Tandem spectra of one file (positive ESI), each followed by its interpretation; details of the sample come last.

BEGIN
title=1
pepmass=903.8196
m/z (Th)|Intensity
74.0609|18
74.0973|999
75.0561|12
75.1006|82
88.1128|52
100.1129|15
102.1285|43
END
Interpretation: The ion is C57H108NO6+. Class: Glycerolipids. The selected precursor is its M+1 isotope peak. (p = 0.94). It comes off at 10.1 min. CE 40.

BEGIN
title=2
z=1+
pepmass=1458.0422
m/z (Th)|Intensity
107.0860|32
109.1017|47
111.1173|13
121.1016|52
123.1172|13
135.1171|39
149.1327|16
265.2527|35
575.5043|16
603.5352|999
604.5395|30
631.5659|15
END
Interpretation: The ion is C81H151O17P2+. Some main peaks are unassigned, so the spectrum may be mixed. It comes off at 10.3 min. CE 40.

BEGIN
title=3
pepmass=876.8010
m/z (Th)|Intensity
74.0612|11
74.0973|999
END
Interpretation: Best ion formula, uncertain: C55H106NO6+. A better scan would help confirm this. (p = 0.87). It comes off at 10.1 min. CE 40.

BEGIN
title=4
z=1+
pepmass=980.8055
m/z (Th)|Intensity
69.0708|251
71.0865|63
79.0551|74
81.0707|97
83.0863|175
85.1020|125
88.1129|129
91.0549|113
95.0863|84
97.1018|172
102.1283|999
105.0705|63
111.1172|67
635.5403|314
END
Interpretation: Best ion formula, uncertain: C60H111KNO6+. Another ion of the same compound would help confirm this. (p = 0.81). It comes off at 10.2 min. CE 40.
Fragment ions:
- 69.0708 = C5H9+
- 71.0865 = C5H11+
- 79.0551 = C6H7+
- 81.0707 = C6H9+
- 83.0863 = C6H11+
- 85.1020 = C6H13+
- 88.1129 = C5H14N+
- 91.0549 = C7H7+
- 95.0863 = C7H11+
- 97.1018 = C7H13+
- 102.1283 = C6H16N+
- 105.0705 = C8H9+
- 111.1172 = C8H15+
- 635.5403 = C38H76KO4+

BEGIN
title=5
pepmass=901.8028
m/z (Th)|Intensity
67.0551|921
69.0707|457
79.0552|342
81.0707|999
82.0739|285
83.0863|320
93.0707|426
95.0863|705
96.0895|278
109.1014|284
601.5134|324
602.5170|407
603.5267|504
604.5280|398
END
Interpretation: Best ion formula, uncertain: C57H106NO6+. The selected precursor is its M+1 isotope peak. (p = 0.69). It comes off at 10.3 min. CE 40.

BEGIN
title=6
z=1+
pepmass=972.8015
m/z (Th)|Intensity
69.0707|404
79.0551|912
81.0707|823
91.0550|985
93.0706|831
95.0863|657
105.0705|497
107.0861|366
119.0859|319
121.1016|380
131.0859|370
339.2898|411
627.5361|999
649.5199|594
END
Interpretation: The ion is C63H106NO6+. (p = 1.00). It comes off at 10.2 min. CE 40.
Fragment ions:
- 69.0707 = C5H9+
- 79.0551 = C6H7+
- 81.0707 = C6H9+
- 91.0550 = C7H7+
- 93.0706 = C7H9+
- 95.0863 = C7H11+
- 105.0705 = C8H9+
- 107.0861 = C8H11+
- 119.0859 = C9H11+
- 121.1016 = C9H13+
- 131.0859 = C10H11+

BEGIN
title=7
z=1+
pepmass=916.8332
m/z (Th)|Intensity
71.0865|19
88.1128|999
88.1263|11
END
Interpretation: Best ion formula, uncertain: C58H110NO6+. (p = 0.83). It comes off at 10.2 min. CE 40.

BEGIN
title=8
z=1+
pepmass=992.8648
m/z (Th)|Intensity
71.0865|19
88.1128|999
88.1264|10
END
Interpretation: Best ion formula, uncertain: C64H114NO6+. (p = 0.74). It comes off at 10.3 min. CE 40.

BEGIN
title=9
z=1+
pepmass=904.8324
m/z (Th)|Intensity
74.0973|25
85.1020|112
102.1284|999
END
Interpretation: Best ion formula, uncertain: C57H110NO6+. (p = 0.86). It comes off at 10.1 min. CE 40.
Fragment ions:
- 85.1020 = C6H13+

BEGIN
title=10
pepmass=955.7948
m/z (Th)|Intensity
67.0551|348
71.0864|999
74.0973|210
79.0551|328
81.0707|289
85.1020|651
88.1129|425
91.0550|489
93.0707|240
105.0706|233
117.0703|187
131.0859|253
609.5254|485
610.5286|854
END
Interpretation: Best ion formula, uncertain: C63H104NO5+. The selected precursor is its M+1 isotope peak. (p = 0.73). It comes off at 10.2 min. CE 40.

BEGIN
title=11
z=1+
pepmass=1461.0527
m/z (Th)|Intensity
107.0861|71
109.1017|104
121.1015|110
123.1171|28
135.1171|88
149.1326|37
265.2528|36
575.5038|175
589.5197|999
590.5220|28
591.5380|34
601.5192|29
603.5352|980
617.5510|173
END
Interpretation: Low-mass fragments fit 121.1015 C9H13+, 109.1017 C8H13+, 107.0861 C8H11+. It comes off at 10.2 min. CE 40.

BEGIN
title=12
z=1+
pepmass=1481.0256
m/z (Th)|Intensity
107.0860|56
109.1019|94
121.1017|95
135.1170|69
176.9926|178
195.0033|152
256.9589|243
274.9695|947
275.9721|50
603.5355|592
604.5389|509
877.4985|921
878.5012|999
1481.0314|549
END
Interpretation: Best ion formula, uncertain: C81H150NaO17P2+. The selected precursor is its M+1 isotope peak. It comes off at 10.3 min. CE 40.

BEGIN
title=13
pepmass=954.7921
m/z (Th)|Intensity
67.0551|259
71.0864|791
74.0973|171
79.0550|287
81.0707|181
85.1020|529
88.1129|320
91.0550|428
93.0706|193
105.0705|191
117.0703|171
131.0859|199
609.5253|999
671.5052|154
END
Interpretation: Best ion formula, uncertain: C58H109KNO6+. Another ion of the same compound would help confirm this. (p = 0.76). It comes off at 10.2 min. CE 40.
Fragment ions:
- 67.0551 = C5H7+
- 71.0864 = C5H11+
- 74.0973 = C4H12N+
- 79.0550 = C6H7+
- 81.0707 = C6H9+
- 85.1020 = C6H13+
- 88.1129 = C5H14N+
- 91.0550 = C7H7+
- 93.0706 = C7H9+
- 105.0705 = C8H9+
- 117.0703 = C9H9+
- 131.0859 = C10H11+
- 609.5253 = C36H74KO4+
- 671.5052 = C40H72KO5+

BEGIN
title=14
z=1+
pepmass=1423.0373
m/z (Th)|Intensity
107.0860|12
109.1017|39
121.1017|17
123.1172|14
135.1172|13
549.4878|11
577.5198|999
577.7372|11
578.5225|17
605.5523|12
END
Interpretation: The ion is C77H150NO17P2+. Some main peaks are unassigned, so the spectrum may be mixed. It comes off at 10.3 min. CE 40.

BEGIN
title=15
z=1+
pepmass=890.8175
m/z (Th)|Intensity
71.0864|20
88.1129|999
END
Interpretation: Best ion formula, uncertain: C56H108NO6+. (p = 0.83). It comes off at 10.1 min. CE 40.

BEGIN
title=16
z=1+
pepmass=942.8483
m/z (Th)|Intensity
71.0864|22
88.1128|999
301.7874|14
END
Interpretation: Best ion formula, uncertain: C60H112NO6+. (p = 0.90). It comes off at 10.3 min. CE 40.

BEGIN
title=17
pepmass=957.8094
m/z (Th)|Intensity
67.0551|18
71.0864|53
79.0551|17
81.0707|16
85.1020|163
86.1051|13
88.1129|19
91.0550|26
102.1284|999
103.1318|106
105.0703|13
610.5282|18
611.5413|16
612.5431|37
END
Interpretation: Low-mass fragments fit 102.1284 C6H16N+, 85.1020 C6H13+, 71.0864 C5H11+. The spectrum may be mixed. It comes off at 10.3 min. CE 40.

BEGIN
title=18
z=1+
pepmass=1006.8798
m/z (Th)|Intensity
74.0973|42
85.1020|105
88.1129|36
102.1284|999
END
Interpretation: Best ion formula, uncertain: C65H116NO6+. (p = 0.79). It comes off at 10.3 min. CE 40.
Fragment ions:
- 85.1020 = C6H13+

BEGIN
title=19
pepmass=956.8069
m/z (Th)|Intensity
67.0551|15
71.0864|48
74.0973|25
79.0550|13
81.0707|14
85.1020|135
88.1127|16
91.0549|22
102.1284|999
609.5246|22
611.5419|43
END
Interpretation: Best ion formula, uncertain: C63H106NO5+. (p = 0.69) The spectrum may be mixed. It comes off at 10.3 min. CE 40.
Fragment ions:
- 71.0864 = C5H11+
- 85.1020 = C6H13+
- 611.5419 = C41H71O3+

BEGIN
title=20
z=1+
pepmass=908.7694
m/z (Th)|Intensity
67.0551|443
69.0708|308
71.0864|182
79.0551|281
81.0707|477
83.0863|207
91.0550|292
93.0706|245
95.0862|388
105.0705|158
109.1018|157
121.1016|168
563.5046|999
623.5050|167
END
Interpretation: The ion is C58H102NO6+. Class: Glycerolipids. (p = 1.00). It comes off at 10.1 min. CE 40.
Fragment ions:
- 67.0551 = C5H7+
- 69.0708 = C5H9+
- 71.0864 = C5H11+
- 79.0551 = C6H7+
- 81.0707 = C6H9+
- 83.0863 = C6H11+
- 91.0550 = C7H7+
- 93.0706 = C7H9+
- 95.0862 = C7H11+
- 105.0705 = C8H9+
- 109.1018 = C8H13+
- 121.1016 = C9H13+

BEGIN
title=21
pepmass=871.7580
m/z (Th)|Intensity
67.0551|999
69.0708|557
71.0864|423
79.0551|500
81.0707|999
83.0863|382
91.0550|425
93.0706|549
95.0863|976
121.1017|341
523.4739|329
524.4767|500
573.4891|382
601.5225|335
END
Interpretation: Best ion formula, uncertain: C55H100NO6+. It comes off at 10.2 min. CE 40.

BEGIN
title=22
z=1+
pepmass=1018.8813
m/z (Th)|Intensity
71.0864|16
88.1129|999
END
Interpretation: Best ion formula, uncertain: C66H116NO6+. Class: Glycerolipids. (p = 0.83). It comes off at 10.3 min. CE 40.

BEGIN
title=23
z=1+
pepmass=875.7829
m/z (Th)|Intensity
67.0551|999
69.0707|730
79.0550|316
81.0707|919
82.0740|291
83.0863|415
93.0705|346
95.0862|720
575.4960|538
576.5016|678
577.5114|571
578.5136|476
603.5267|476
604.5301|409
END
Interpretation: Low-mass fragments fit 95.0862 C7H11+, 93.0705 C7H9+, 83.0863 C6H11+, 81.0707 C6H9+, 79.0550 C6H7+, 69.0707 C5H9+, 67.0551 C5H7+. It comes off at 10.2 min. CE 40.

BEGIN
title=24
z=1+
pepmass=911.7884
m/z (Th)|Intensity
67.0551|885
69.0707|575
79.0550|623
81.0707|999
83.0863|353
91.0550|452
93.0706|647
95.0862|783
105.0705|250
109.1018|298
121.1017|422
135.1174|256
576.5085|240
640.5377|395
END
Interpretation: Best ion formula, uncertain: C58H104NO6+. It comes off at 10.2 min. CE 40.

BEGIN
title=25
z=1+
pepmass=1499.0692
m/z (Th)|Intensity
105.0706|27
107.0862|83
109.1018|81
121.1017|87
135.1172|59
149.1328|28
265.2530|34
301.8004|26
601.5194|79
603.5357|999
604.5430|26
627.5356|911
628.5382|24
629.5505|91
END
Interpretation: The ion is C83H154NO17P2+. Some main peaks are unassigned, so the spectrum may be mixed. It comes off at 10.2 min. CE 40.

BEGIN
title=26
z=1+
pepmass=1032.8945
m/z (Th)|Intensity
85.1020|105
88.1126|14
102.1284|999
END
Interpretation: Best ion formula, uncertain: C67H118NO6+. Class: Glycerolipids. (p = 0.81). It comes off at 10.3 min. CE 40.
Fragment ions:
- 85.1020 = C6H13+

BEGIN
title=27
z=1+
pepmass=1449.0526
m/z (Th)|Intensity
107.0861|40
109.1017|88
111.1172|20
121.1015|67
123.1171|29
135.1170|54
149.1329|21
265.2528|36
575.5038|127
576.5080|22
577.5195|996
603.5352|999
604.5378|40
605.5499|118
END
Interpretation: The ion is C79H152NO17P2+. Some main peaks are unassigned, so the spectrum may be mixed. It comes off at 10.3 min. CE 40.

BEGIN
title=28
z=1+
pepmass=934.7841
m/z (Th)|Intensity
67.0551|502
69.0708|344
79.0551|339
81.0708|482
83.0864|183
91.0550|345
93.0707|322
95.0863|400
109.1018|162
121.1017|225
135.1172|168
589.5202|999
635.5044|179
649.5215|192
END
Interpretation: The ion is C60H104NO6+. Class: Glycerolipids. (p = 0.98). It comes off at 10.1 min. CE 40.
Fragment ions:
- 67.0551 = C5H7+
- 69.0708 = C5H9+
- 79.0551 = C6H7+
- 81.0708 = C6H9+
- 83.0864 = C6H11+
- 91.0550 = C7H7+
- 93.0707 = C7H9+
- 95.0863 = C7H11+
- 109.1018 = C8H13+
- 121.1017 = C9H13+
- 135.1172 = C10H15+
- 649.5215 = C43H69O4+

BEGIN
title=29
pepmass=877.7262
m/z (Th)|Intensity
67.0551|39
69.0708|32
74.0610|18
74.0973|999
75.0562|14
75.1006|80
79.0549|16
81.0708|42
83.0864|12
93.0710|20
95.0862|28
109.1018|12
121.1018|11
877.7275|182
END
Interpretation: The ion is C55H98NaO6+. Some main peaks are unassigned, so the spectrum may be mixed. The spectrum may be mixed. It comes off at 10.2 min. CE 40.

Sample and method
Organism: Homo sapiens; Rickettsia parkeri
MS platform: Thermo Q Exactive HF hybrid Orbitrap
This injection: strain: A549; time: 4 days; treatment: Rickettsia parkeri infection; material: A549 cells
Data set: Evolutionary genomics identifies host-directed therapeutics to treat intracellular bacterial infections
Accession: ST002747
